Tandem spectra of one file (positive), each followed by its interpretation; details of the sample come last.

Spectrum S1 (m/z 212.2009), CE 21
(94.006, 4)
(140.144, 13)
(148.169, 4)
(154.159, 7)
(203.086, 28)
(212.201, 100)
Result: Ion formula probably C13H26NO+. Retention time: 23.9 min.

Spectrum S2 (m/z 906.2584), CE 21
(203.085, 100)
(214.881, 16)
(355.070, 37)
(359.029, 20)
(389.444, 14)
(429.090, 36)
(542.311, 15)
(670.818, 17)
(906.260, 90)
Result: Likely siloxane background ion. Retention time: 23.9 min.

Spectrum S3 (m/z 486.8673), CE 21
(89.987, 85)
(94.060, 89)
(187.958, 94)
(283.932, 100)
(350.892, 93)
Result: Likely inorganic or metal-containing ion. Retention time: 23.9 min.

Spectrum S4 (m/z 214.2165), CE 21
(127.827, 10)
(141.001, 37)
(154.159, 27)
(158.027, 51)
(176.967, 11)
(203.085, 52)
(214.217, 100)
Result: Ion formula probably C13H28NO+. This spectrum alone may not be enough to confirm it. The spectrum may be mixed. Retention time: 23.9 min.

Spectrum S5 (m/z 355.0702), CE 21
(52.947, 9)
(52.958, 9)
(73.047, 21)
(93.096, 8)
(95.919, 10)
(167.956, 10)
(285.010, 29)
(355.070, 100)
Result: Likely siloxane background ion. This scan alone may not settle the call. Retention time: 23.9 min.

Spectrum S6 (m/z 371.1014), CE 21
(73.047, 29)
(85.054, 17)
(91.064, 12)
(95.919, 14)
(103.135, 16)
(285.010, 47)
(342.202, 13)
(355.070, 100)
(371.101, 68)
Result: Likely siloxane background ion. Retention time: 23.9 min.

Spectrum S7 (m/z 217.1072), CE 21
(106.005, 5)
(111.044, 8) [C6H7O2+]
(155.071, 9) [C8H11O3+ (loss of C2H6O2)]
(173.081, 14) [C8H13O4+ (loss of C2H4O)]
(203.085, 30)
(217.106, 100) [C10H17O5+ (precursor)]
Result: Ion formula probably C10H17O5+. This scan alone may not settle the call. Retention time: 23.9 min.
Possible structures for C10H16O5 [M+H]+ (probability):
Lactone G (AA-DEG), O=C1CCCCC(=O)OCCOCCO1, p=0.10
other, p=0.90

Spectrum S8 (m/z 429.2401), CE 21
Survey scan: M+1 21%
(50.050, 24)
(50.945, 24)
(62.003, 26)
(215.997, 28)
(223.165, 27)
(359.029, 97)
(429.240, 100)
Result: Likely siloxane background ion. This scan alone may not settle the call. Retention time: 23.9 min.

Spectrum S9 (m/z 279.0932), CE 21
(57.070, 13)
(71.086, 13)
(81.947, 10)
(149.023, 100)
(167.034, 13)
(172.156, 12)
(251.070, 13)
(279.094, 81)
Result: Formula: undetermined. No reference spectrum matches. The spectrum may be mixed. Retention time: 23.9 min.

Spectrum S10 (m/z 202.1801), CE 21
(87.987, 19)
(147.940, 17)
(158.844, 17)
(170.154, 41) [C10H20NO+ (loss of CH4O)]
(184.170, 100) [C11H22NO+ (loss of H2O)]
(199.969, 18)
(200.063, 30)
(202.180, 80) [C11H24NO2+ (precursor)]
Result: Composition C11H24NO2+; not identified further. This scan alone may not settle the call. Retention time: 23.9 min.
Possible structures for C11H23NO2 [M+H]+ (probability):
11-aminoundecanoicacid, NCCCCCCCCCCC(=O)O, p=0.27
other, p=0.73

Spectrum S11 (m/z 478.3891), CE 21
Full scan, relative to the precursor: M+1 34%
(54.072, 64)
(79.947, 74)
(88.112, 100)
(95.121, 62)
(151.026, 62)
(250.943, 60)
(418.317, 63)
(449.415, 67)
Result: Ion formula probably C29H52NO4+. Some main peaks are unassigned, so the spectrum may be mixed. Retention time: 24.0 min.

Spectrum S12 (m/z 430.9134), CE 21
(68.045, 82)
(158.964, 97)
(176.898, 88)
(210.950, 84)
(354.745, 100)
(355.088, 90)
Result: Likely inorganic or metal-containing ion. The spectrum may be mixed. Retention time: 24.0 min.

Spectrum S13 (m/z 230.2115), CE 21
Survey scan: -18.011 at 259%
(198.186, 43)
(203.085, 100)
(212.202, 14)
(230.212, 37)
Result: Ion formula probably C13H28NO2+. Retention time: 24.0 min.

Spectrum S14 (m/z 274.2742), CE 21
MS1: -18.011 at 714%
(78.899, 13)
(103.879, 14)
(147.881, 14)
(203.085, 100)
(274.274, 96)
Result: Ion formula probably C16H36NO2+. Some main peaks are unassigned, so the spectrum may be mixed. Retention time: 24.0 min.

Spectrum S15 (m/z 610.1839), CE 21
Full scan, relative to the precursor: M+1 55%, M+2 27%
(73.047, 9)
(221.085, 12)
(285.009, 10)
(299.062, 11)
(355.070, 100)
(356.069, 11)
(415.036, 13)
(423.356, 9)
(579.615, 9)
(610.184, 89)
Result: Likely siloxane background ion. This scan alone may not settle the call. Retention time: 24.0 min.

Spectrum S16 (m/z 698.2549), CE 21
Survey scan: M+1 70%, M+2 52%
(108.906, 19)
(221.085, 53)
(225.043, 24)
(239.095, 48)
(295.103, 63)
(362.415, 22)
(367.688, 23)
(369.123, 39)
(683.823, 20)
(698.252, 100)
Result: Likely siloxane background ion. This scan alone may not settle the call. Retention time: 24.0 min.

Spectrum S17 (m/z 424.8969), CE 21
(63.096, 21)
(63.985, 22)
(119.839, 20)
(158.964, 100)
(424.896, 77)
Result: Likely inorganic or metal-containing ion. Retention time: 24.0 min.

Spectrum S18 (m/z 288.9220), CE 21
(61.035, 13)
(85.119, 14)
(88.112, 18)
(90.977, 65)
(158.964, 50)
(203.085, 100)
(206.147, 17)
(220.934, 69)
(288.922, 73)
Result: Likely inorganic or metal-containing ion. Retention time: 24.0 min.

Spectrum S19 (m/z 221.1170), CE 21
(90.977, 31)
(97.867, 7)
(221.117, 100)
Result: Ion formula probably C13H17O3+. Possibly formed in the source. The spectrum may be mixed. Retention time: 24.0 min.

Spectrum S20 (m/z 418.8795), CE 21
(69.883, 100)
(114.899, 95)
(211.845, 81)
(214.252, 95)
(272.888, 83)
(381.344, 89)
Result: Likely inorganic or metal-containing ion. Retention time: 24.0 min.

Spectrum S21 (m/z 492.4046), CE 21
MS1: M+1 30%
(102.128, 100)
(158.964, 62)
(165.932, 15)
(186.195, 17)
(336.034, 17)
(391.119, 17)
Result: Ion formula probably C30H54NO4+. Retention time: 24.0 min.

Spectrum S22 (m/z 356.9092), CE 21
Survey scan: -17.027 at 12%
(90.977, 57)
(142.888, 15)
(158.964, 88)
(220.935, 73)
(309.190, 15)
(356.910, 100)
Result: Likely inorganic or metal-containing ion. This scan alone may not settle the call. Retention time: 24.0 min.

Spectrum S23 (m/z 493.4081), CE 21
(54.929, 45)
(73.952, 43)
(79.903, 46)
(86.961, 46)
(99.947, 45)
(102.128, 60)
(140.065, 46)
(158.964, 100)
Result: Ion formula probably C30H54NO4+. What was isolated is the M+1 isotope of that ion. The spectrum may be mixed. Retention time: 24.0 min.

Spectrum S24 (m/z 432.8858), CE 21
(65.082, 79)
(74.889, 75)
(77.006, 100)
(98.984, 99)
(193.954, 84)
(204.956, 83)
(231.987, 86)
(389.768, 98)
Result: Likely inorganic or metal-containing ion. Retention time: 24.0 min.

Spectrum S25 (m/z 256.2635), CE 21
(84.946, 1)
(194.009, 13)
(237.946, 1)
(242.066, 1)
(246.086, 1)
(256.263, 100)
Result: Ion formula probably C16H34NO+. The spectrum may be mixed. Retention time: 24.0 min.

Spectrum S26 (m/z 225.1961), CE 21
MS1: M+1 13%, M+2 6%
(100.112, 6) [C6H14N+]
(101.088, 2)
(102.128, 3) [C6H16N+]
(138.963, 2)
(170.222, 2)
(225.196, 100) [C13H25N2O+ (precursor)]
Result: C13H25N2O+; most likely C13H24N2O as [M+H]+. No structure assigned. Retention time: 24.0 min.
Possible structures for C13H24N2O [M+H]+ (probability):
Dicyclohexylurea, O=C(NC1CCCCC1)NC1CCCCC1, p=0.41
other, p=0.59

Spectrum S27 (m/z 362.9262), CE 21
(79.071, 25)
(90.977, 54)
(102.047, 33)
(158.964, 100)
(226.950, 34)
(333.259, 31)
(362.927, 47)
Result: Likely salt cluster ion: C5H5O10Na6+. Retention time: 24.0 min.

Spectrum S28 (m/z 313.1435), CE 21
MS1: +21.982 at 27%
(61.945, 18)
(124.888, 18)
(171.910, 18)
(202.077, 100) [C16H10+•]
(203.083, 22)
Result: Ion formula probably C19H21O4+. This scan alone may not settle the call. Retention time: 24.0 min.

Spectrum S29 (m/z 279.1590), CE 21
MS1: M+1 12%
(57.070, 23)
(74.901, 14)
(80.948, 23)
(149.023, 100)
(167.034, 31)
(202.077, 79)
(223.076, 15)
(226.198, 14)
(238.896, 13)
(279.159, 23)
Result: C16H23O4+; most likely C16H22O4 as [M+H]+. No structure assigned. Retention time: 24.0 min.

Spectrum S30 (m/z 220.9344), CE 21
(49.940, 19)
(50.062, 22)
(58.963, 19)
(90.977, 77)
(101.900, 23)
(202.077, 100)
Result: Likely inorganic or metal-containing ion. The spectrum may be mixed. Retention time: 24.0 min.

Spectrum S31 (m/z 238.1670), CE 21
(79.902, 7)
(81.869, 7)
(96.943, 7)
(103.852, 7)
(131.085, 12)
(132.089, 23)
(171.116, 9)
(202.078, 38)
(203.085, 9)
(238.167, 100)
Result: Composition C18H21+; not identified further. What was isolated is the M+1 isotope of that ion. Retention time: 24.0 min.

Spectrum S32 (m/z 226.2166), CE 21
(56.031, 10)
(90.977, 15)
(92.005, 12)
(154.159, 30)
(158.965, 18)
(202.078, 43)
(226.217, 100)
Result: Ion formula probably C14H28NO+. This scan alone may not settle the call. The spectrum may be mixed. Retention time: 24.0 min.

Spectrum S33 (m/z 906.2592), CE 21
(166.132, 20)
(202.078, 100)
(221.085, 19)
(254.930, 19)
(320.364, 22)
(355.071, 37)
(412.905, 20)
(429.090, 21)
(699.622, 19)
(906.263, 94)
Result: Likely siloxane background ion. This scan alone may not settle the call. Retention time: 24.0 min.

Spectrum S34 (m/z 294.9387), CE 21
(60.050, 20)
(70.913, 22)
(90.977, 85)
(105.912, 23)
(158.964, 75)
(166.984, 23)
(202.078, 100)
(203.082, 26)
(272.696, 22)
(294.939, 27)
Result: Likely salt cluster ion: C4O4F6Na3+. Retention time: 24.0 min.

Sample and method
Species: Homo sapiens; human cytomegalovirus
Mass spectrometer: Thermo Orbitrap Exploris 240
Strain: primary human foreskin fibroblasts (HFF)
Treatment: HCMV infection with vehicle (water)
Material: cultured primary fibroblast cells
Method: positive mode, reversed phase C18
Time: 72 hours post infection
This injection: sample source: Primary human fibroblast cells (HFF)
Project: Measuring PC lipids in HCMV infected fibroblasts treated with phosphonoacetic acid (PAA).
